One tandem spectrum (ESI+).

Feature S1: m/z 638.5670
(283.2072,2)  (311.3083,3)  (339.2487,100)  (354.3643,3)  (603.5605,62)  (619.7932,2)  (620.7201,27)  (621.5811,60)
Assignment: Composition C39H76NO5+; not identified further. A better scan would help confirm this. Some main peaks are unassigned, so the spectrum may be mixed. It comes off at 3695 s.

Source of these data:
Organism or sample type: Homo sapiens
Acquired on: LTQ Orbitrap Velos
Method: lipidomics, positive mode
Material: Calu-3 2B4 cells
Time: 0 hours
Treatment: MERS-CoV delta35 mutant infection
Study: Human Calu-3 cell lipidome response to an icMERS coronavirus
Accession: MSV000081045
